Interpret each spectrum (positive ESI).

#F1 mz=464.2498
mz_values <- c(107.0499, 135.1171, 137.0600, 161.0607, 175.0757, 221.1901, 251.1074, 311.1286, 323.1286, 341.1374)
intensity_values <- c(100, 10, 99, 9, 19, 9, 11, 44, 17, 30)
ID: Fragments with one fitting formula: 135.1171 C10H15+, 107.0499 C7H7O+. No confident formula. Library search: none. It comes off at 725 s.

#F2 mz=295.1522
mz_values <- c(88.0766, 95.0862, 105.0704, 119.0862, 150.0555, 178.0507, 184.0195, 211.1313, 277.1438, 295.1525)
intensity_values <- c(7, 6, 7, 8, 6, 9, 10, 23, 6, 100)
assignment <- c(NA, "C7H11+", "C8H9+ (loss of C6H15NaO5)", "C9H11+ (loss of C5H13NaO5)", NA, NA, NA, "C10H20NaO3+ (loss of C4H4O2)", NA, "C14H24NaO5+ (precursor)")
ID: Likely formula C14H24O5 ([M+Na]+, ion C14H24NaO5+). It comes off at 725 s.

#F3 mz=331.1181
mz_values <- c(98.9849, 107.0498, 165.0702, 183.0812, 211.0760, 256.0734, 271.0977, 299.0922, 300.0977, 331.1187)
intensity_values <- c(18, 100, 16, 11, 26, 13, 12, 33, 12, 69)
assignment <- c(NA, "C7H7O+", "C13H9+ (loss of C5H10O6)", "C13H11O+ (loss of C5H8O5)", "C14H11O2+ (loss of C4H8O4)", "C15H12O4+•", "C16H15O4+ (loss of C2H4O2)", "C17H15O5+ (loss of CH4O)", NA, "C18H19O6+ (precursor)")
ID: Likely formula C18H18O6 ([M+H]+, ion C18H19O6+). It comes off at 725 s.

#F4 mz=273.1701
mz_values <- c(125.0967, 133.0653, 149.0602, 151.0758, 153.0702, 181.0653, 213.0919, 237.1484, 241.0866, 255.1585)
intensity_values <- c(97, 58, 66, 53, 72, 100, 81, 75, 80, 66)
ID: Fragments with one fitting formula: 125.0967 C8H13O+. No confident formula. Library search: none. It comes off at 726 s.

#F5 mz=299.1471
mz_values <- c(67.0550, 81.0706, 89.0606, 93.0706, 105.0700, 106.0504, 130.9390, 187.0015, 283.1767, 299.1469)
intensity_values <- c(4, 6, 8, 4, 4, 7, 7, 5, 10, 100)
assignment <- c("C5H7+", "C6H9+", "C4H9O2+", "C7H9+", "C8H9+ (loss of C5H15NaO6)", NA, NA, NA, NA, "C13H24NaO6+ (precursor)")
ID: Best ion formula, uncertain: C13H24NaO6+. The call may need more than this one scan. It comes off at 726 s.

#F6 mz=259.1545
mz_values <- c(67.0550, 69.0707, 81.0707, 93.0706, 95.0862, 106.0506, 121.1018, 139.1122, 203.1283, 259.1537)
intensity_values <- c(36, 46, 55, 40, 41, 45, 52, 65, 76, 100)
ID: Fragments with one fitting formula: 139.1122 C9H15O+, 121.1018 C9H13+, 95.0862 C7H11+, 93.0706 C7H9+, 81.0707 C6H9+, 67.0550 C5H7+. No confident formula. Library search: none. It comes off at 726 s.

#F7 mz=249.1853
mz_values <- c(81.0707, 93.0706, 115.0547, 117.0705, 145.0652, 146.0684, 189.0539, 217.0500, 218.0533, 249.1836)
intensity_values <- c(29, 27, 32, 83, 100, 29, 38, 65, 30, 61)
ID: Fragments with one fitting formula: 117.0705 C9H9+, 93.0706 C7H9+, 81.0707 C6H9+. No confident formula. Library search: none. It comes off at 727 s.

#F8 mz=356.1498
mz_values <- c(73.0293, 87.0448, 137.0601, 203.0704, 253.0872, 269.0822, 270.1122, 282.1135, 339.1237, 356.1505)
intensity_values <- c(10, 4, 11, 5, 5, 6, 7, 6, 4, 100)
assignment <- c("C3H5O2+", "C4H7O2+", "C8H9O2+", "C12H11O3+ (loss of C8H11NO2)", "C16H13O3+ (loss of C4H9NO2)", "C16H13O4+ (loss of C4H9NO)", NA, "C17H16NO3+ (loss of C3H6O2)", "C20H19O5+ (loss of NH3)", "C20H22NO5+ (precursor)")
ID: Best ion formula, uncertain: C20H22NO5+. It comes off at 728 s.

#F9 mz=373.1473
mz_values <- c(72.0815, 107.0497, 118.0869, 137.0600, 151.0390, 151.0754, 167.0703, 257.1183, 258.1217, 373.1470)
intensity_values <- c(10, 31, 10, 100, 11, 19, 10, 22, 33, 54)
assignment <- c(NA, "C7H7O+", NA, "C8H9O2+", "C8H7O3+", "C9H11O2+", "C9H11O3+", NA, NA, "C15H26NaO9+ (precursor)")
ID: Best ion formula, uncertain: C15H26NaO9+. Another ion of the same compound would help confirm this. It comes off at 729 s.

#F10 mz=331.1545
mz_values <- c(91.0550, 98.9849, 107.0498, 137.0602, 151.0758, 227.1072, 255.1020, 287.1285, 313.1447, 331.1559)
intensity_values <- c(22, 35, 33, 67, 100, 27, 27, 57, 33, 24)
assignment <- c("C7H7+", NA, "C7H7O+", "C8H9O2+ (loss of C11H14O3)", "C9H11O2+ (loss of C10H12O3)", "C15H15O2+ (loss of C4H8O3)", "C16H15O3+ (loss of C3H8O2)", "C17H19O4+ (loss of C2H4O)", "C19H21O4+ (loss of H2O)", "C19H23O5+ (precursor)")
ID: Likely formula C19H22O5 ([M+H]+, ion C19H23O5+). It comes off at 729 s.

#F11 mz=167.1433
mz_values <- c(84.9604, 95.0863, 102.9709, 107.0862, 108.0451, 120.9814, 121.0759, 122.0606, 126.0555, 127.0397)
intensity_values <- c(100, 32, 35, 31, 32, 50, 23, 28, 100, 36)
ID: Likely formula C11H18O ([M+H]+, ion C11H19O+). Some main peaks are unassigned, so the spectrum may be mixed. It comes off at 730 s.

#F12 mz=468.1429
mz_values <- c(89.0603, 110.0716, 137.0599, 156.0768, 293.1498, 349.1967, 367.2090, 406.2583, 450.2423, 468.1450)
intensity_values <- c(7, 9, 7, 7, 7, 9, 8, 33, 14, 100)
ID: The ion is C23H27KNO7+. Another ion of the same compound would help confirm this. It comes off at 731 s.

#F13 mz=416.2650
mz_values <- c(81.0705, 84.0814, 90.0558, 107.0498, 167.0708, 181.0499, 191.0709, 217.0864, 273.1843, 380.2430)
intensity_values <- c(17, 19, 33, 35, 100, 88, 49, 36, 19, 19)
assignment <- c("C6H9+", "C5H10N+", "C3H8NO2+", "C7H7O+", "C9H11O3+", "C9H9O4+", "C11H11O3+", "C13H13O3+ (loss of C8H25NO4)", NA, NA)
ID: Likely formula C21H37NO7 ([M+H]+, ion C21H38NO7+). It comes off at 731 s.

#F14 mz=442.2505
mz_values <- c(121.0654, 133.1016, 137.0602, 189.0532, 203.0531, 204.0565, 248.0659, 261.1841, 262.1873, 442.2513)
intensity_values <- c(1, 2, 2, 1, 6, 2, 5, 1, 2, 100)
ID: Precursor loses C6H12O6 to 262.1873. Fragments with one fitting formula: 133.1016 C10H13+, 121.0654 C8H9O+. No confident formula. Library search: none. It comes off at 731 s.

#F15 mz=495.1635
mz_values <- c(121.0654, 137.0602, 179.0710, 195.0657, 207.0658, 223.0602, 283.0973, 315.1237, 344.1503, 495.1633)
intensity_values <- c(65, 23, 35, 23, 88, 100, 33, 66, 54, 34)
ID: Fragments with one fitting formula: 121.0654 C8H9O+. No confident formula. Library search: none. It comes off at 731 s.

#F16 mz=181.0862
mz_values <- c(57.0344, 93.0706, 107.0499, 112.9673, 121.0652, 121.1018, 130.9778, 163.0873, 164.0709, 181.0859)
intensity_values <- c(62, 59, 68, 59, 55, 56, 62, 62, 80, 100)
assignment <- c("C3H5O+ (loss of C7H8O2)", "C7H9+ (loss of C3H4O3)", "C7H7O+ (loss of C3H6O2)", NA, "C8H9O+ (loss of C2H4O2)", NA, NA, NA, NA, "C10H13O3+ (precursor)")
ID: Best ion formula, uncertain: C10H13O3+. It comes off at 732 s.

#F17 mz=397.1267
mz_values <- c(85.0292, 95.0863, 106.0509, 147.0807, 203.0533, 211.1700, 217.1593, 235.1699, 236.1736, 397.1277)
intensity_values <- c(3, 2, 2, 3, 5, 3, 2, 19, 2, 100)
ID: The ion is C20H22NaO7+. Another ion of the same compound would help confirm this. It comes off at 732 s.

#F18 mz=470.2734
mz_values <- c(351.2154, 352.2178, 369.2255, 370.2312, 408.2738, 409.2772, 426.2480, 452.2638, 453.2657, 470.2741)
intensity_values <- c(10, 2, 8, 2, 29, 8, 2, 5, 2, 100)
assignment <- c("C18H32NaO5+ (loss of C4H9NO3)", NA, NA, NA, "C21H39NNaO5+ (loss of CH2O3)", NA, "C20H37NNaO7+ (loss of C2H4O)", "C22H39NNaO7+ (loss of H2O)", NA, "C22H41NNaO8+ (precursor)")
ID: Likely formula C22H41NO8 ([M+Na]+, ion C22H41NNaO8+). It comes off at 732 s.
Possible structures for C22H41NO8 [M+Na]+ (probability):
CC(O)C(NC(=O)CCCCCCCCCCCOC1OC(C)C(O)CC1O)C(=O)O (in silico): 0.06
CC(CCCCCCCCCC(=O)NC(C(=O)O)C(C)O)OC1OC(C)C(O)CC1O (in silico): 0.05
something else: 0.89

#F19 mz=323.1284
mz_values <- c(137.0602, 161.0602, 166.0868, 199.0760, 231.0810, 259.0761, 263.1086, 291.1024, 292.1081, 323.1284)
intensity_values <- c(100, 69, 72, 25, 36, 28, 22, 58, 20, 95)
assignment <- c("C8H9O2+ (loss of C12H10O2)", "C10H9O2+ (loss of C10H10O2)", NA, "C13H11O2+ (loss of C7H8O2)", "C17H11O+ (loss of C3H8O3)", "C18H11O2+ (loss of C2H8O2)", "C18H15O2+ (loss of C2H4O2)", "C19H15O3+ (loss of CH4O)", NA, "C20H19O4+ (precursor)")
ID: Best ion formula, uncertain: C20H19O4+. It comes off at 733 s.

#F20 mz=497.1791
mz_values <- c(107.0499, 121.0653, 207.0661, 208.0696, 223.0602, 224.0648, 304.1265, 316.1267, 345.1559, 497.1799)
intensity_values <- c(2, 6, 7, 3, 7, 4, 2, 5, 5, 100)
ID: The ion is C22H34KO10+. Another ion of the same compound would help confirm this. It comes off at 733 s.

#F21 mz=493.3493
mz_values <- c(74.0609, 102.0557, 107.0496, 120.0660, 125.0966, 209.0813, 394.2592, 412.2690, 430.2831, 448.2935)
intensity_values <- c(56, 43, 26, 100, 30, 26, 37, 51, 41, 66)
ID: Precursor loses C2H7N to 448.2935. Fragments with one fitting formula: 125.0966 C8H13O+, 120.0660 C4H10NO3+, 107.0496 C7H7O+, 102.0557 C4H8NO2+, 74.0609 C3H8NO+. Formula candidates: C24H49N2O8+, score 0.30. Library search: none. It comes off at 733 s.

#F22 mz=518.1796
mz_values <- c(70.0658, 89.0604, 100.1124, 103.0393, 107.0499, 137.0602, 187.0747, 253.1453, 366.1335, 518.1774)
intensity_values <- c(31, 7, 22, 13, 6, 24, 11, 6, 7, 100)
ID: Formula candidates: C27H29NNaO8+, score 0.69. If right, neutral C27H29NO8, [M+Na]+. If C27H29NNaO8+: peaks explained: 366.1335 C19H21NNaO5+, 253.1453 C14H21O4+, 187.0747 C10H12NaO2+, 137.0602 C8H9O2+, 107.0499 C7H7O+, 103.0393 C4H7O3+, 100.1124 C6H14N+, 70.0658 C4H8N+. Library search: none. It comes off at 733 s.

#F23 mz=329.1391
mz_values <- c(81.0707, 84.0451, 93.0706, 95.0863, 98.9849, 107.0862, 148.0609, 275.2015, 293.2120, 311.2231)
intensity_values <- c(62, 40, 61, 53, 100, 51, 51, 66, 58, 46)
assignment <- c("C6H9+", NA, "C7H9+", "C7H11+", NA, "C8H11+", NA, NA, NA, NA)
ID: Best ion formula, uncertain: C19H21O5+. Another ion of the same compound would help confirm this. It comes off at 733 s.

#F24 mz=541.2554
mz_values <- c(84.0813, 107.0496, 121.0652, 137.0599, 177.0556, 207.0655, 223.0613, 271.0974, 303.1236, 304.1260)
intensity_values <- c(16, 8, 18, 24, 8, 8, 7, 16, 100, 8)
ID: Fragments with one fitting formula: 121.0652 C8H9O+, 107.0496 C7H7O+, 84.0813 C5H10N+. No confident formula. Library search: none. It comes off at 734 s.

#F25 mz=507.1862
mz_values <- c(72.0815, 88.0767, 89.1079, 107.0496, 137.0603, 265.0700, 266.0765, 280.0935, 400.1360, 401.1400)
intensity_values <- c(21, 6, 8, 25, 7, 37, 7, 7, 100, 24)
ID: Fragments with one fitting formula: 107.0496 C7H7O+, 89.1079 C4H13N2+, 72.0815 C4H10N+. No confident formula. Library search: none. It comes off at 734 s.

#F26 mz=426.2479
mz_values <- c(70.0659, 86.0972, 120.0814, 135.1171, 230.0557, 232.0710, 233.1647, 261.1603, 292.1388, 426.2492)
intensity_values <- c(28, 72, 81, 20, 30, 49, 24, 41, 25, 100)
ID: Fragments with one fitting formula: 135.1171 C10H15+, 120.0814 C8H10N+, 86.0972 C5H12N+, 70.0659 C4H8N+. No confident formula. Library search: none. It comes off at 734 s.

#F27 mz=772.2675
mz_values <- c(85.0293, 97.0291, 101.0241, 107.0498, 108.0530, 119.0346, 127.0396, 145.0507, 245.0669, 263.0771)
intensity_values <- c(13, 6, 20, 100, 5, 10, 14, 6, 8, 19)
assignment <- c("C4H5O2+", "C5H5O2+", "C4H5O3+", "C7H7O+", NA, "C4H7O4+", "C6H7O3+", "C6H9O4+", "C10H13O7+", "C10H15O8+")
ID: Likely formula C34H42O19 ([M+NH4]+, ion C34H46NO19+). It comes off at 734 s.

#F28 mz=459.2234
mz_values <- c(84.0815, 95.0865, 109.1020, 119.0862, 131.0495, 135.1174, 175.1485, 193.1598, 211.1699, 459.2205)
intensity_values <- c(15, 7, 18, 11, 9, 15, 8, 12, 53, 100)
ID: Precursor loses C12H20O10 to 135.1174. Fragments with one fitting formula: 135.1174 C10H15+, 131.0495 C9H7O+, 119.0862 C9H11+, 109.1020 C8H13+, 84.0815 C5H10N+. No confident formula. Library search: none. It comes off at 735 s.

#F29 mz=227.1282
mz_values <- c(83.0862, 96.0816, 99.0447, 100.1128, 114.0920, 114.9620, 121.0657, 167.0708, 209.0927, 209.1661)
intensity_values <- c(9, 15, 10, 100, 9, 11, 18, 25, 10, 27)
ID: Likely formula C12H18O4 ([M+H]+, ion C12H19O4+). It comes off at 735 s.

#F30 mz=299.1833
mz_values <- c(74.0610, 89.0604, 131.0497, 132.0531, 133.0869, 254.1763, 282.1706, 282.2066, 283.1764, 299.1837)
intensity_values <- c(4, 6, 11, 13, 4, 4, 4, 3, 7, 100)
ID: Fragments with one fitting formula: 133.0869 C6H13O3+, 89.0604 C4H9O2+. No confident formula. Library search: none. It comes off at 736 s.

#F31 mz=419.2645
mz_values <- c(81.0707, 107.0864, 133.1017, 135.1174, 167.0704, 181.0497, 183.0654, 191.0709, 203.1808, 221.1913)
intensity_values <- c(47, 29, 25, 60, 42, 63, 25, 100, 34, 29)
assignment <- c("C6H9+", "C8H11+", "C10H13+", "C10H15+", "C9H11O3+", "C9H9O4+", "C9H11O4+", "C11H11O3+", "C15H23+", "C15H25O+ (loss of C6H14O7)")
ID: Best ion formula, uncertain: C21H39O8+. Another ion of the same compound would help confirm this. It comes off at 736 s.

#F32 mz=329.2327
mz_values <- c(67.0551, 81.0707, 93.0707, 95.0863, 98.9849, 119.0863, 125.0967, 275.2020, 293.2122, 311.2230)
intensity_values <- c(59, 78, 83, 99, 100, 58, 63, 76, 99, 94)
assignment <- c("C5H7+", "C6H9+", "C7H9+", "C7H11+", NA, "C9H11+", "C8H13O+", "C18H27O2+ (loss of 3 H2O)", "C18H29O3+ (loss of 2 H2O)", "C18H31O4+ (loss of H2O)")
ID: The ion is C18H33O5+. It comes off at 736 s.

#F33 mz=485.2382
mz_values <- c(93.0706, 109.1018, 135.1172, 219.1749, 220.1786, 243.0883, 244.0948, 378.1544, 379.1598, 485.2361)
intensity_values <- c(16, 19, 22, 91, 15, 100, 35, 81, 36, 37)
assignment <- c("C7H9+", "C8H13+", "C10H15+", "C15H23O+", NA, "C11H15O6+", "C11H16O6+•", "C16H26O10+•", NA, "C24H37O10+ (precursor)")
ID: Best ion formula, uncertain: C24H37O10+. The call may need more than this one scan. It comes off at 736 s.

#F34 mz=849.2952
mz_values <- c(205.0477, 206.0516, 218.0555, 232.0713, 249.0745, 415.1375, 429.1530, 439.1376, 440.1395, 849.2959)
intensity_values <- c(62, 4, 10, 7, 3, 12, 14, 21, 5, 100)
assignment <- c("C9H10NaO4+", NA, "C10H11NaO4+•", "C11H13NaO4+•", "C11H14NaO5+", "C20H24NaO8+", "C21H26NaO8+", "C22H24NaO8+", NA, "C42H50NaO17+ (precursor)")
ID: Likely formula C42H50O17 ([M+Na]+, ion C42H50NaO17+). It comes off at 736 s.

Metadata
Organism: Cyrtopodium glutiniferum
Mass spectrometer: Q Exactive Plus
Preparation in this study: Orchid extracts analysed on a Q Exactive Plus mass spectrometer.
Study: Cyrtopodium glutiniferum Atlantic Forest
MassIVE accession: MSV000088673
